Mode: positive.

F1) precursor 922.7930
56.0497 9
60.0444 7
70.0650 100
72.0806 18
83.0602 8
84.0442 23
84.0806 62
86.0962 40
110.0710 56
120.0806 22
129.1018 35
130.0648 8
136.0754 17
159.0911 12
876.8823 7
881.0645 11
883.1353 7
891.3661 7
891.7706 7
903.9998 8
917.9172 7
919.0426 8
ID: By mass alone: 159.0911 C10H11N2+, 136.0754 C8H10NO+, 130.0648 C9H8N+, 129.1018 C6H13N2O+, 120.0806 C8H10N+, 110.0710 C5H8N3+, 86.0962 C5H12N+, 84.0806 C5H10N+, 84.0442 C4H6NO+, 83.0602 C4H7N2+, 72.0806 C4H10N+, 70.0650 C4H8N+, 60.0444 C2H6NO+, 56.0497 C3H6N+. No confident formula. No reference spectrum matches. Retention 4.9 min.

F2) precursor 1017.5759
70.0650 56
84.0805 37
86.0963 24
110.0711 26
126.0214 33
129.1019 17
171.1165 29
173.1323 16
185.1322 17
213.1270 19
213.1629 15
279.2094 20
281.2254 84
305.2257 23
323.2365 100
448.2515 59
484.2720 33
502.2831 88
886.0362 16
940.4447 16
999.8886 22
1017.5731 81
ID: By mass alone: 173.1323 C13H17+, 171.1165 C13H15+, 129.1019 C6H13N2O+, 110.0711 C5H8N3+, 86.0963 C5H12N+, 84.0805 C5H10N+, 70.0650 C4H8N+. No confident formula. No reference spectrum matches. Retention 4.9 min.

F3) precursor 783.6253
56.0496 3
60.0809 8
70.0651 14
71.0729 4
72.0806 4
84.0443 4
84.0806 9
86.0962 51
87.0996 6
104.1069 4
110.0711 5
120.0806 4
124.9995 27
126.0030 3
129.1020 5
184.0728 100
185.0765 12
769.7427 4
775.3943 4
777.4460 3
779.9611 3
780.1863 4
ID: By mass alone: 129.1020 C6H13N2O+, 86.0962 C5H12N+, 84.0806 C5H10N+, 70.0651 C4H8N+, 60.0809 C3H10N+. No confident formula. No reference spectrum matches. Retention 5.0 min.

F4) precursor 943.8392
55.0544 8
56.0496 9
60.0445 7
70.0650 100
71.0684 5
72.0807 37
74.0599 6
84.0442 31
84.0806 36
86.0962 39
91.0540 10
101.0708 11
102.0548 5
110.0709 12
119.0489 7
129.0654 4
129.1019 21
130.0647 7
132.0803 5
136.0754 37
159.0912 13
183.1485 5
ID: By mass alone: 159.0912 C10H11N2+, 136.0754 C8H10NO+, 132.0803 C9H10N+, 130.0647 C9H8N+, 129.1019 C6H13N2O+, 110.0709 C5H8N3+, 102.0548 C4H8NO2+, 101.0708 C4H9N2O+, 91.0540 C7H7+, 86.0962 C5H12N+, 84.0806 C5H10N+, 84.0442 C4H6NO+, 74.0599 C3H8NO+, 72.0807 C4H10N+, 70.0650 C4H8N+, 60.0445 C2H6NO+, 56.0496 C3H6N+, 55.0544 C4H7+. No confident formula. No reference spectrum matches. Retention 4.7 min.

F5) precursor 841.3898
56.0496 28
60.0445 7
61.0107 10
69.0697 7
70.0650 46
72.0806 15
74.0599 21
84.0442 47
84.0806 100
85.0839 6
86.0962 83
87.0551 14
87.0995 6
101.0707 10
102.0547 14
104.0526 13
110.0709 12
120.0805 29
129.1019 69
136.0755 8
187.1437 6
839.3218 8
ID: By mass alone: 136.0755 C8H10NO+, 129.1019 C6H13N2O+, 120.0805 C8H10N+, 110.0709 C5H8N3+, 102.0547 C4H8NO2+, 101.0707 C4H9N2O+, 87.0551 C3H7N2O+, 86.0962 C5H12N+, 84.0806 C5H10N+, 84.0442 C4H6NO+, 74.0599 C3H8NO+, 72.0806 C4H10N+, 70.0650 C4H8N+, 69.0697 C5H9+, 60.0445 C2H6NO+, 56.0496 C3H6N+. No confident formula. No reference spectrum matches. Retention 4.7 min.

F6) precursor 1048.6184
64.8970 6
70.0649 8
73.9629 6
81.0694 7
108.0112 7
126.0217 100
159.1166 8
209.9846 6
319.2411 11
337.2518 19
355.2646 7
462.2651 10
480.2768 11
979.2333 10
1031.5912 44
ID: Best ion formula, uncertain: C52H94N3O14S2+. This ion alone may not settle the call. Retention 4.8 min.
Fragment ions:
  1031.5912: C52H91N2O14S2+ (loss of NH3)
  480.2768: C26H42NO5S+
  355.2646: C21H39O2S+
  159.1166: C12H15+
  126.0217: C2H8NO3S+
  108.0112: C2H6NO2S+
  81.0694: C6H9+
  70.0649: C4H8N+

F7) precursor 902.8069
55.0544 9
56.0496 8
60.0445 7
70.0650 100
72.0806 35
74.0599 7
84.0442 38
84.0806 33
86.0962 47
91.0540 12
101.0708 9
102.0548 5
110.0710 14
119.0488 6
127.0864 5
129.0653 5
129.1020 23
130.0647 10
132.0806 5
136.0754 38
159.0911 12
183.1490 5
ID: By mass alone: 159.0911 C10H11N2+, 136.0754 C8H10NO+, 130.0647 C9H8N+, 129.1020 C6H13N2O+, 129.0653 C5H9N2O2+, 110.0710 C5H8N3+, 101.0708 C4H9N2O+, 91.0540 C7H7+, 86.0962 C5H12N+, 84.0806 C5H10N+, 84.0442 C4H6NO+, 74.0599 C3H8NO+, 72.0806 C4H10N+, 70.0650 C4H8N+, 60.0445 C2H6NO+, 56.0496 C3H6N+, 55.0544 C4H7+. No confident formula. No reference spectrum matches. Retention 4.7 min.

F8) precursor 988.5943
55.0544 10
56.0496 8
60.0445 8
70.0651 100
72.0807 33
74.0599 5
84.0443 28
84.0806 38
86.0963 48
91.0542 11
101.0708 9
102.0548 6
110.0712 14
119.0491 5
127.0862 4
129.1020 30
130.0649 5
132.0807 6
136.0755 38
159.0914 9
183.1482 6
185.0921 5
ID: By mass alone: 159.0914 C10H11N2+, 136.0755 C8H10NO+, 132.0807 C9H10N+, 129.1020 C6H13N2O+, 110.0712 C5H8N3+, 102.0548 C4H8NO2+, 101.0708 C4H9N2O+, 91.0542 C7H7+, 86.0963 C5H12N+, 84.0806 C5H10N+, 84.0443 C4H6NO+, 72.0807 C4H10N+, 70.0651 C4H8N+, 60.0445 C2H6NO+, 56.0496 C3H6N+, 55.0544 C4H7+. No confident formula. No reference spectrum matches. Retention 4.7 min.

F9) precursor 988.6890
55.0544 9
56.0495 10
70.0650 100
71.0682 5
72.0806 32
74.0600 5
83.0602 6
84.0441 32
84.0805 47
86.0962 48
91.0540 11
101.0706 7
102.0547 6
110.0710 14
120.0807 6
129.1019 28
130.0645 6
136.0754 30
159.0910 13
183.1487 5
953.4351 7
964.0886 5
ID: By mass alone: 159.0910 C10H11N2+, 136.0754 C8H10NO+, 130.0645 C9H8N+, 129.1019 C6H13N2O+, 120.0807 C8H10N+, 110.0710 C5H8N3+, 102.0547 C4H8NO2+, 101.0706 C4H9N2O+, 91.0540 C7H7+, 86.0962 C5H12N+, 84.0805 C5H10N+, 84.0441 C4H6NO+, 83.0602 C4H7N2+, 74.0600 C3H8NO+, 72.0806 C4H10N+, 70.0650 C4H8N+, 56.0495 C3H6N+, 55.0544 C4H7+. No confident formula. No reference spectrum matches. Retention 4.8 min.

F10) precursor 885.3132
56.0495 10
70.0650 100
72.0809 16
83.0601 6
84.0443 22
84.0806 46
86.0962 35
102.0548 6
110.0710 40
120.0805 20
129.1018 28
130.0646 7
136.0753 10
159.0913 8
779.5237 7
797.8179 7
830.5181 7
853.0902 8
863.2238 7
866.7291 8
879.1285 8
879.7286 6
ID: By mass alone: 159.0913 C10H11N2+, 136.0753 C8H10NO+, 130.0646 C9H8N+, 129.1018 C6H13N2O+, 120.0805 C8H10N+, 110.0710 C5H8N3+, 102.0548 C4H8NO2+, 86.0962 C5H12N+, 84.0806 C5H10N+, 84.0443 C4H6NO+, 83.0601 C4H7N2+, 72.0809 C4H10N+, 70.0650 C4H8N+, 56.0495 C3H6N+. No confident formula. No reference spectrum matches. Retention 5.0 min.

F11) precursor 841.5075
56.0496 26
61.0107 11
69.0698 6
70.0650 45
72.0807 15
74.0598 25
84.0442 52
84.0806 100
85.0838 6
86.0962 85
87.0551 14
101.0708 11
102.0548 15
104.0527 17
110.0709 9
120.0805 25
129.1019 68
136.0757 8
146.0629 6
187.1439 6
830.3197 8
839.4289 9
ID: By mass alone: 136.0757 C8H10NO+, 129.1019 C6H13N2O+, 120.0805 C8H10N+, 110.0709 C5H8N3+, 102.0548 C4H8NO2+, 101.0708 C4H9N2O+, 87.0551 C3H7N2O+, 86.0962 C5H12N+, 84.0806 C5H10N+, 84.0442 C4H6NO+, 74.0598 C3H8NO+, 72.0807 C4H10N+, 70.0650 C4H8N+, 69.0698 C5H9+, 56.0496 C3H6N+. No confident formula. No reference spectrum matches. Retention 4.7 min.

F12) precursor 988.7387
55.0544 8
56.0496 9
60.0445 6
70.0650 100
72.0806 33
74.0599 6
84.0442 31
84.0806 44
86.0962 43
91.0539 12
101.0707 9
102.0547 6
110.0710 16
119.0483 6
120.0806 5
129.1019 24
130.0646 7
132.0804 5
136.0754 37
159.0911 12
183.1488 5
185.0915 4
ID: By mass alone: 159.0911 C10H11N2+, 136.0754 C8H10NO+, 130.0646 C9H8N+, 129.1019 C6H13N2O+, 110.0710 C5H8N3+, 102.0547 C4H8NO2+, 101.0707 C4H9N2O+, 91.0539 C7H7+, 86.0962 C5H12N+, 84.0806 C5H10N+, 84.0442 C4H6NO+, 74.0599 C3H8NO+, 72.0806 C4H10N+, 70.0650 C4H8N+, 60.0445 C2H6NO+, 56.0496 C3H6N+, 55.0544 C4H7+. No confident formula. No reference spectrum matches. Retention 4.7 min.

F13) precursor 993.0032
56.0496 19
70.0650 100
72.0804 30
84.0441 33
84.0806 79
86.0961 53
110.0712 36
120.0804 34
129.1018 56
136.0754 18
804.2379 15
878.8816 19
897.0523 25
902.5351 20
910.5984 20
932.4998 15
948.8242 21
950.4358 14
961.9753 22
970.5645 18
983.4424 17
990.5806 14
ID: By mass alone: 136.0754 C8H10NO+, 129.1018 C6H13N2O+, 120.0804 C8H10N+, 110.0712 C5H8N3+, 86.0961 C5H12N+, 84.0806 C5H10N+, 84.0441 C4H6NO+, 72.0804 C4H10N+, 70.0650 C4H8N+, 56.0496 C3H6N+. No confident formula. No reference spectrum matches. Retention 4.9 min.

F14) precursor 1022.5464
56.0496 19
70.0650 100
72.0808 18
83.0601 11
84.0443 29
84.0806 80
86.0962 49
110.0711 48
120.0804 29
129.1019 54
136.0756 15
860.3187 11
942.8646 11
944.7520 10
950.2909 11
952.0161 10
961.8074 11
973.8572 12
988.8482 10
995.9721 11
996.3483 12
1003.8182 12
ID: By mass alone: 136.0756 C8H10NO+, 129.1019 C6H13N2O+, 120.0804 C8H10N+, 110.0711 C5H8N3+, 86.0962 C5H12N+, 84.0806 C5H10N+, 84.0443 C4H6NO+, 83.0601 C4H7N2+, 72.0808 C4H10N+, 70.0650 C4H8N+, 56.0496 C3H6N+. No confident formula. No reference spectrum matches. Retention 4.9 min.

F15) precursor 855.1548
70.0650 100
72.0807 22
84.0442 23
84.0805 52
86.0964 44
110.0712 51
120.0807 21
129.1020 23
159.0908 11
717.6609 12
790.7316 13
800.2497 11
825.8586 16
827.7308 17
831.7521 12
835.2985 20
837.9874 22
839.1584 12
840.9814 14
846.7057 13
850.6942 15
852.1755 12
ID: By mass alone: 159.0908 C10H11N2+, 129.1020 C6H13N2O+, 120.0807 C8H10N+, 110.0712 C5H8N3+, 86.0964 C5H12N+, 84.0805 C5H10N+, 84.0442 C4H6NO+, 72.0807 C4H10N+, 70.0650 C4H8N+. No confident formula. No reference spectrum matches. Retention 5.0 min.

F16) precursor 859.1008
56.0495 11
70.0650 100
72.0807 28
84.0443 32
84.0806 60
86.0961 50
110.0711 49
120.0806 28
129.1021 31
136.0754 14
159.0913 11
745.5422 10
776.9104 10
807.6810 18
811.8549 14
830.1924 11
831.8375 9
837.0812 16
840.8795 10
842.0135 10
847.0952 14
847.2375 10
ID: By mass alone: 159.0913 C10H11N2+, 136.0754 C8H10NO+, 129.1021 C6H13N2O+, 120.0806 C8H10N+, 110.0711 C5H8N3+, 86.0961 C5H12N+, 84.0806 C5H10N+, 84.0443 C4H6NO+, 72.0807 C4H10N+, 70.0650 C4H8N+, 56.0495 C3H6N+. No confident formula. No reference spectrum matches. Retention 5.0 min.

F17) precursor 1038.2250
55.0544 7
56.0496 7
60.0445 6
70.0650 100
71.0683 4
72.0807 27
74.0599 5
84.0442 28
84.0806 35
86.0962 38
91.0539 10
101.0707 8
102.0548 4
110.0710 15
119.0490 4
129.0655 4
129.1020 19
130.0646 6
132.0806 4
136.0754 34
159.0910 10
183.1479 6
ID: By mass alone: 159.0910 C10H11N2+, 136.0754 C8H10NO+, 130.0646 C9H8N+, 129.1020 C6H13N2O+, 110.0710 C5H8N3+, 101.0707 C4H9N2O+, 91.0539 C7H7+, 86.0962 C5H12N+, 84.0806 C5H10N+, 84.0442 C4H6NO+, 72.0807 C4H10N+, 70.0650 C4H8N+, 60.0445 C2H6NO+, 56.0496 C3H6N+, 55.0544 C4H7+. No confident formula. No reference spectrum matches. Retention 4.7 min.

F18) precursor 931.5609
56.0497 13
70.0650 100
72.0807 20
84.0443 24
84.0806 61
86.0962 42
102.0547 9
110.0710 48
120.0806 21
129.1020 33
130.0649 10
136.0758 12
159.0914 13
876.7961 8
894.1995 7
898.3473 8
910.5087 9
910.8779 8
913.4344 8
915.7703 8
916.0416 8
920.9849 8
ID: By mass alone: 159.0914 C10H11N2+, 136.0758 C8H10NO+, 130.0649 C9H8N+, 129.1020 C6H13N2O+, 120.0806 C8H10N+, 110.0710 C5H8N3+, 102.0547 C4H8NO2+, 86.0962 C5H12N+, 84.0806 C5H10N+, 84.0443 C4H6NO+, 72.0807 C4H10N+, 70.0650 C4H8N+, 56.0497 C3H6N+. No confident formula. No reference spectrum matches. Retention 4.9 min.

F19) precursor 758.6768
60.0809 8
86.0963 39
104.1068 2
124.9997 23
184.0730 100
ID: By mass alone: 86.0963 C5H12N+, 60.0809 C3H10N+. Tentative formulas, best first: C45H93NO5P+ (score 0.32, explains 100%). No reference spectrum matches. Retention 4.9 min.

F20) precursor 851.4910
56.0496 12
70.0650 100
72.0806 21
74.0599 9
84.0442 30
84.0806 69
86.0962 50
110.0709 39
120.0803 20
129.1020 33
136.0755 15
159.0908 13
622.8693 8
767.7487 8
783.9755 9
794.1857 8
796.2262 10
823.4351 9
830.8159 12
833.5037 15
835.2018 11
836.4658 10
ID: By mass alone: 159.0908 C10H11N2+, 136.0755 C8H10NO+, 129.1020 C6H13N2O+, 120.0803 C8H10N+, 110.0709 C5H8N3+, 86.0962 C5H12N+, 84.0806 C5H10N+, 84.0442 C4H6NO+, 74.0599 C3H8NO+, 72.0806 C4H10N+, 70.0650 C4H8N+, 56.0496 C3H6N+. No confident formula. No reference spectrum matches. Retention 5.0 min.

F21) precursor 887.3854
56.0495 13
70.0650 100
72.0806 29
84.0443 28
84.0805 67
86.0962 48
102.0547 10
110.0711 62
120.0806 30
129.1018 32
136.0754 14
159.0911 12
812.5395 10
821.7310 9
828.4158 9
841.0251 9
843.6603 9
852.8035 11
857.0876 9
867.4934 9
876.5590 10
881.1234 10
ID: By mass alone: 159.0911 C10H11N2+, 136.0754 C8H10NO+, 129.1018 C6H13N2O+, 120.0806 C8H10N+, 110.0711 C5H8N3+, 102.0547 C4H8NO2+, 86.0962 C5H12N+, 84.0805 C5H10N+, 84.0443 C4H6NO+, 72.0806 C4H10N+, 70.0650 C4H8N+, 56.0495 C3H6N+. No confident formula. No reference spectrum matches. Retention 4.9 min.

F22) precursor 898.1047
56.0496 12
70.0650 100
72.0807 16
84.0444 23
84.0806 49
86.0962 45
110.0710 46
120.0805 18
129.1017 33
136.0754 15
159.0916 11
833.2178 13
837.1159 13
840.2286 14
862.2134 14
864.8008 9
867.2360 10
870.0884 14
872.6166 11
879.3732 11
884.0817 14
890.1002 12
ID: By mass alone: 159.0916 C10H11N2+, 136.0754 C8H10NO+, 129.1017 C6H13N2O+, 120.0805 C8H10N+, 110.0710 C5H8N3+, 86.0962 C5H12N+, 84.0806 C5H10N+, 84.0444 C4H6NO+, 72.0807 C4H10N+, 70.0650 C4H8N+, 56.0496 C3H6N+. No confident formula. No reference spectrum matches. Retention 4.9 min.

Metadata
Sample origin: Mus musculus
Instrument: Q Exactive
Title: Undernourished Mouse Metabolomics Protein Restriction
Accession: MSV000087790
